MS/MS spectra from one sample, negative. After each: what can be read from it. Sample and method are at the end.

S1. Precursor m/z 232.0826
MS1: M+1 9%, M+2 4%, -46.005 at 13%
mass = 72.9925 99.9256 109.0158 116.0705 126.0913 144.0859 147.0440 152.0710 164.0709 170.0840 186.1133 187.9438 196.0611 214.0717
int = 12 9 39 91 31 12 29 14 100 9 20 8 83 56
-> The ion is C9H14NO6-. Class: Carboxylic acids and derivatives. Estimated probability 0.91. It comes off at 5.1 min. Energy setting: 40.
Annotated peaks: m/z 72.9925 C2HO3-; m/z 109.0158 C5H3NO2-•; m/z 116.0705 C5H10NO2-; m/z 126.0913 C7H12NO-; m/z 152.0710 C8H10NO2- loss of CH4O4; m/z 196.0611 C9H10NO4- loss of 2 H2O

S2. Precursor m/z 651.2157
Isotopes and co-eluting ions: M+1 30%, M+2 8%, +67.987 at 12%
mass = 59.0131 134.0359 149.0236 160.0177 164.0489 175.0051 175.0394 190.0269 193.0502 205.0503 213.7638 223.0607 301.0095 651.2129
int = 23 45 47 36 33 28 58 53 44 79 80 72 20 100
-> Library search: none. No formula scored well. It comes off at 5.1 min. Energy setting: 40.

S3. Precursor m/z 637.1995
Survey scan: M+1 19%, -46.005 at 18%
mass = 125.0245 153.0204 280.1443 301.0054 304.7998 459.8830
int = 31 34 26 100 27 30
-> Ion formula probably C26H37O18-. Another ion of the same compound would help confirm this. It comes off at 5.1 min. Energy setting: 40.

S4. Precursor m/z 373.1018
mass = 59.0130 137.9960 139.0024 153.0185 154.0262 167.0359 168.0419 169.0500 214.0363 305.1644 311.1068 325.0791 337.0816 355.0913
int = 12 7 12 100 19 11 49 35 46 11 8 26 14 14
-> Ion formula probably C16H18N2NaO7-. Another ion of the same compound would help confirm this. Estimated probability 0.86. The spectrum may be mixed. It comes off at 5.1 min. Energy setting: 40.
Annotated peaks: m/z 59.0130 C2H3O2-; m/z 153.0185 C7H5O4-; m/z 154.0262 C8H5NNaO-; m/z 168.0419 C9H7NNaO-; m/z 169.0500 C8H9O4-; m/z 214.0363 C11H6N2O3-•; m/z 325.0791 C15H14N2NaO5- loss of CH4O2

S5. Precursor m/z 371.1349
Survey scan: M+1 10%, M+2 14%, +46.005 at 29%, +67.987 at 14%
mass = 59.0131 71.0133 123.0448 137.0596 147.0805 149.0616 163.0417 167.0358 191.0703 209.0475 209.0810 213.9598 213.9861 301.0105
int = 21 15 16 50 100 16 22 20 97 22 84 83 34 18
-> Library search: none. No formula scored well. Mass differences fit C6H10O5 to 209.0810, C6H12O6 to 191.0703. It comes off at 5.1 min. Energy setting: 40.

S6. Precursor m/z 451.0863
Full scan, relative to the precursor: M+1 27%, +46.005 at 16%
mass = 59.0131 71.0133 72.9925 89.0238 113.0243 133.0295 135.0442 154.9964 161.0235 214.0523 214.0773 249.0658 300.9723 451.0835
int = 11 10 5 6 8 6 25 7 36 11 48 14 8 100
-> Ion C18H20NaO12-, likely [M+Na-2H]- of C18H22O12; structure open. Class: Organooxygen compounds. Another ion of the same compound would help confirm this. Estimated probability 0.89. It comes off at 5.2 min. Energy setting: 40.
Annotated peaks: m/z 59.0131 C2H3O2-; m/z 71.0133 C3H3O2-; m/z 72.9925 C2HO3-; m/z 89.0238 C3H5O3-; m/z 113.0243 C5H5O3-; m/z 133.0295 C8H5O2-; m/z 135.0442 C8H7O2-; m/z 161.0235 C9H5O3-; m/z 214.0773 C17H10-•; m/z 451.0835 C18H20NaO12- (precursor)

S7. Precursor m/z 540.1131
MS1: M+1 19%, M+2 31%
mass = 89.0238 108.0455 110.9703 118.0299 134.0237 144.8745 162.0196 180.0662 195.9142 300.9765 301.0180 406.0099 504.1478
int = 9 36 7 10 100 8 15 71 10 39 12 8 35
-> Likely DIBOA + O-Hex-Hex, O=C1C(OC2OC(CO)C(OC3OC(CO)C(O)C(O)C3O)C(O)C2O)Oc2ccccc2N1O or a close isomer (C20H27NO14, [M+Cl]-). Class: Benzoxazines. Another ion of the same compound would help confirm this. Estimated probability 0.89. It comes off at 5.2 min. Energy setting: 40.
Annotated peaks: m/z 89.0238 C3H5O3-; m/z 108.0455 C6H6NO-; m/z 118.0299 C7H4NO-; m/z 134.0237 C7H4NO2-; m/z 180.0662 C9H10NO3-; m/z 301.0180 C11H9O10-

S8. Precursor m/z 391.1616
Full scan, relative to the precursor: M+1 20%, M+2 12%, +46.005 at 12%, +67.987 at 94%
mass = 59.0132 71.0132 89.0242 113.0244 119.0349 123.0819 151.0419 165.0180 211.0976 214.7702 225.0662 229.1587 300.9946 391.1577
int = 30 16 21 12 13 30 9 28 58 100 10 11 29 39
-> Ion formula probably C17H27O10-. This scan alone may not settle the call. It comes off at 5.2 min. Energy setting: 40.

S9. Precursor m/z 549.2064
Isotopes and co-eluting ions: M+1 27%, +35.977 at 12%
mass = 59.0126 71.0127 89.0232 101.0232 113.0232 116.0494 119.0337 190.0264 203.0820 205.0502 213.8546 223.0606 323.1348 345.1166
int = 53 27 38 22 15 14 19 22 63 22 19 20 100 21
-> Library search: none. No formula scored well. It comes off at 5.2 min. Energy setting: 40.

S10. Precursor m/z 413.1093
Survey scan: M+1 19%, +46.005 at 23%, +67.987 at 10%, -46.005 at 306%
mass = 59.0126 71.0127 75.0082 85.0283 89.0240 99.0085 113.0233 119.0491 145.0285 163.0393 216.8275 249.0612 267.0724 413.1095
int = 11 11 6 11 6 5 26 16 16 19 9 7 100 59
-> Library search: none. Candidate ion formulas, none certain: C20H18FN4O3S- 0.87. Assuming C20H18FN4O3S-: peaks explained: 163.0393 C9H7O3-, 145.0285 C9H5O2-, 119.0491 C8H7O-, 113.0233 C5H5O3-, 99.0085 C4H3O3-, 89.0240 C3H5O3-, 85.0283 C4H5O2-, 75.0082 C2H3O3-, 71.0127 C3H3O2-, 59.0126 C2H3O2-. It comes off at 5.2 min. Energy setting: 40.

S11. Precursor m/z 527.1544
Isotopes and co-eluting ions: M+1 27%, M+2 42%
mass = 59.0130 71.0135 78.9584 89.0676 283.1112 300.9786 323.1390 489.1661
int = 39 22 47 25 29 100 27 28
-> Ion C21H32ClO13-, likely [M+Cl]- of C21H32O13; structure open. Another ion of the same compound would help confirm this. Estimated probability 0.78. It comes off at 5.2 min. Energy setting: 40.
Annotated peaks: m/z 59.0130 C2H3O2-; m/z 71.0135 C3H3O2-; m/z 78.9584 CClO2-; m/z 283.1112 C21H15O-; m/z 300.9786 C4H10ClO13-; m/z 323.1390 C18H24ClO3-

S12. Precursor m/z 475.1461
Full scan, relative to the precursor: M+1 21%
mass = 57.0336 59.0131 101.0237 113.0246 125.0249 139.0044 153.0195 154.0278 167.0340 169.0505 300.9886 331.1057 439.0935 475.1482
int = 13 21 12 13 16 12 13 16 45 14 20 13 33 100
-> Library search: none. No formula scored well. It comes off at 5.3 min. Energy setting: 40.

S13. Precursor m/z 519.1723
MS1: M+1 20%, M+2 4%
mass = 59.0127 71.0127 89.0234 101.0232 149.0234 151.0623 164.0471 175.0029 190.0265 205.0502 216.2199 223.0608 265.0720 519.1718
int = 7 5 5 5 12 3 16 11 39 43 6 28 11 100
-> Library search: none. No formula scored well. It comes off at 5.3 min. Energy setting: 40.

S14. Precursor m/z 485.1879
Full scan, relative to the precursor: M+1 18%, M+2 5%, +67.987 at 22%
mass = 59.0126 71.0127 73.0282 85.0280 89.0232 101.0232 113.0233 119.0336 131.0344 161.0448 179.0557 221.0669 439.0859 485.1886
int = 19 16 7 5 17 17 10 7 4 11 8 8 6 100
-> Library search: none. No formula scored well. It comes off at 5.3 min. Energy setting: 40.

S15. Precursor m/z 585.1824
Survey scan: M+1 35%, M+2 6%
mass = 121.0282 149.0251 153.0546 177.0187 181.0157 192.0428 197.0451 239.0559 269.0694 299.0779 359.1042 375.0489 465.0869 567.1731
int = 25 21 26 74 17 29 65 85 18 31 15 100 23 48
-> The ion is C26H33O15-. It comes off at 5.3 min. Energy setting: 40.

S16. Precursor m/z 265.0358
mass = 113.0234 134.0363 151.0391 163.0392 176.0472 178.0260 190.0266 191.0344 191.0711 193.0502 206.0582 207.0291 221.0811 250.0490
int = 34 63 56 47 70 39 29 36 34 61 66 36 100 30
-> The ion is C12H9O7-. Estimated probability 0.94. The spectrum may be mixed. It comes off at 5.3 min. Energy setting: 40.
Annotated peaks: m/z 113.0234 C5H5O3-; m/z 134.0363 C8H6O2-•; m/z 151.0391 C8H7O3-; m/z 163.0392 C9H7O3-; m/z 176.0472 C10H8O3-•; m/z 178.0260 C9H6O4-•; m/z 190.0266 C10H6O4-•; m/z 191.0344 C10H7O4- loss of C2H2O3; m/z 193.0502 C10H9O4- loss of C2O3; m/z 207.0291 C10H7O5- loss of C2H2O2

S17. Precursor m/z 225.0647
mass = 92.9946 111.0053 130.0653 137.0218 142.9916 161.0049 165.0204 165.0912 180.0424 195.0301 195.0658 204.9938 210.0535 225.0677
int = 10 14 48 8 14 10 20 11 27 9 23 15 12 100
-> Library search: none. Candidate ion formulas, none certain: C6H14N2O5P- 0.12. Mass differences fit CH3NO to 180.0424. The spectrum may be mixed. It comes off at 5.3 min. Energy setting: 40.

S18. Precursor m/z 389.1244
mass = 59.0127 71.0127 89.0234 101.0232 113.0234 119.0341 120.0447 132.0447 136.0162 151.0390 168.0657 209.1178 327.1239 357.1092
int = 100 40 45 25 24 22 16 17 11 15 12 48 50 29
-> The ion is C20H21O8-. This scan alone may not settle the call. Estimated probability 0.95. The spectrum may be mixed. It comes off at 5.4 min. Energy setting: 40.
Annotated peaks: m/z 59.0127 C2H3O2-; m/z 71.0127 C3H3O2-; m/z 89.0234 C3H5O3-; m/z 101.0232 C4H5O3-; m/z 113.0234 C5H5O3-; m/z 119.0341 C4H7O4-; m/z 136.0162 C7H4O3-•; m/z 151.0390 C8H7O3-; m/z 209.1178 C12H17O3-

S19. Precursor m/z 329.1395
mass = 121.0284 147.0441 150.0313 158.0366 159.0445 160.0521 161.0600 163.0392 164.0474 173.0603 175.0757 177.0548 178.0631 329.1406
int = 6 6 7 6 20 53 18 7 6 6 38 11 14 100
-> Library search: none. Candidate ion formulas, none certain: C19H21O5- 0.95. The first would be C19H22O5 as [M-H]-. Assuming C19H21O5-: fragments: 177.0548 C10H9O3-, 175.0757 C11H11O2-, 173.0603 C11H9O2-, 163.0392 C9H7O3-, 161.0600 C10H9O2-, 159.0445 C10H7O2-, 147.0441 C9H7O2-, 121.0284 C7H5O2-. The spectrum may be mixed. It comes off at 5.4 min. Energy setting: 40.

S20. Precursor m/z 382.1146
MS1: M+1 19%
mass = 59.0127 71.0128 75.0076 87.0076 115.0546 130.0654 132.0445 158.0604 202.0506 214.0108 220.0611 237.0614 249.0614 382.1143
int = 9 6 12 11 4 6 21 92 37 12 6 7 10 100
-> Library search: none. No formula scored well. Mass differences fit C6H12O6 to 202.0506. It comes off at 5.4 min. Energy setting: 40.

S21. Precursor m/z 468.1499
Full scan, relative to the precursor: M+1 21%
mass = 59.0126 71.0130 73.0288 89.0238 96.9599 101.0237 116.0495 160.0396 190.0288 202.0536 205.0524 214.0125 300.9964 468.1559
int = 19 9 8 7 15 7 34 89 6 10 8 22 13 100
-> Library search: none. No formula scored well. It comes off at 5.4 min. Energy setting: 40.

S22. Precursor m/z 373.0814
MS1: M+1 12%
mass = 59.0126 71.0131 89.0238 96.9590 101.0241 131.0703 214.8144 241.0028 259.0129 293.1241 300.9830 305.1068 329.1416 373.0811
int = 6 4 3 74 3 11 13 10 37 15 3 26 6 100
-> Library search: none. No formula scored well. It comes off at 5.4 min. Energy setting: 40.

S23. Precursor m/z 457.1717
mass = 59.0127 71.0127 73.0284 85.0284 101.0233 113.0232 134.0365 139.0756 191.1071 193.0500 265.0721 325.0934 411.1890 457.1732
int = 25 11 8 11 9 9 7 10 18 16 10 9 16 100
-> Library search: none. No formula scored well. The spectrum may be mixed. It comes off at 5.4 min. Energy setting: 40.

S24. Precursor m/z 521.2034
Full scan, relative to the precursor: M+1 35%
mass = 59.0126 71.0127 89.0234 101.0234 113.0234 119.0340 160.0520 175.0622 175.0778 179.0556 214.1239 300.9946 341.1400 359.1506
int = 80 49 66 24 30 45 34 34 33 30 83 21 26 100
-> Ion C26H33O11-, likely [M-H]- of C26H34O11; structure open. Estimated probability 0.95. It comes off at 5.4 min. Energy setting: 40.
Annotated peaks: m/z 59.0126 C2H3O2-; m/z 71.0127 C3H3O2-; m/z 89.0234 C3H5O3-; m/z 101.0234 C4H5O3-; m/z 113.0234 C5H5O3-; m/z 119.0340 C4H7O4-; m/z 160.0520 C10H8O2-•; m/z 179.0556 C6H11O6-

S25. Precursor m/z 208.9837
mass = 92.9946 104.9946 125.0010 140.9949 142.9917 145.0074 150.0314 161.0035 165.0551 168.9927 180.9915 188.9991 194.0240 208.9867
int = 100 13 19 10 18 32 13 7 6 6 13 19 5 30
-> Ion formula probably C5F7O-. Another ion of the same compound would help confirm this. Estimated probability 0.81. The spectrum may be mixed. It comes off at 5.5 min. Energy setting: 40.
Annotated peaks: m/z 92.9946 C3F3-; m/z 104.9946 C4F3-; m/z 142.9917 C4F5- loss of CF2O

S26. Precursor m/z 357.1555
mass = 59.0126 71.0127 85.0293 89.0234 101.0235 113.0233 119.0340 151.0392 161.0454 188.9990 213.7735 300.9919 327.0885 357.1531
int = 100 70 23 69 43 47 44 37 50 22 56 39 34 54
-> Ion formula probably C17H25O8-. Estimated probability 0.84. The spectrum may be mixed. It comes off at 5.5 min. Energy setting: 40.
Annotated peaks: m/z 59.0126 C2H3O2-; m/z 71.0127 C3H3O2-; m/z 85.0293 C4H5O2-; m/z 89.0234 C3H5O3-; m/z 101.0235 C4H5O3-; m/z 113.0233 C5H5O3-; m/z 119.0340 C4H7O4-; m/z 151.0392 C8H7O3-; m/z 161.0454 C6H9O5-; m/z 357.1531 C17H25O8- (precursor)

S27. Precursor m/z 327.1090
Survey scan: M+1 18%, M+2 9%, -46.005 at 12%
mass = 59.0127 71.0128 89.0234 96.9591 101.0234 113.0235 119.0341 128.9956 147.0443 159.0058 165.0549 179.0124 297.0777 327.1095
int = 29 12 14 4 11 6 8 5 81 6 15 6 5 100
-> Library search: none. No formula scored well. Mass differences fit C6H10O5 to 165.0549, C6H12O6 to 147.0443. It comes off at 5.5 min. Energy setting: 40.

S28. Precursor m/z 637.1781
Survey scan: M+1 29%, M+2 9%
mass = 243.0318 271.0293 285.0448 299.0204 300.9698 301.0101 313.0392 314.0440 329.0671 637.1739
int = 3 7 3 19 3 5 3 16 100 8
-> The ion is C29H33O16-. Another ion of the same compound would help confirm this. It comes off at 5.5 min. Energy setting: 40.

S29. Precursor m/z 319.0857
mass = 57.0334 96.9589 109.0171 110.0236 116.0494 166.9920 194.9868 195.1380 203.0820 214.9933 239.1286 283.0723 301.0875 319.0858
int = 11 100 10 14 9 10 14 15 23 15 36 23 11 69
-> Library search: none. No formula scored well. The spectrum may be mixed. It comes off at 5.5 min. Energy setting: 40.

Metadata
Sample origin: Triticum aestivum
Mass spectrometer: Thermo Q Exactive HF-X Orbitrap
Material: grain
Extract: 80% methanol
Strain: Zhoumai 22
Method: negative polarity, C18
Sample: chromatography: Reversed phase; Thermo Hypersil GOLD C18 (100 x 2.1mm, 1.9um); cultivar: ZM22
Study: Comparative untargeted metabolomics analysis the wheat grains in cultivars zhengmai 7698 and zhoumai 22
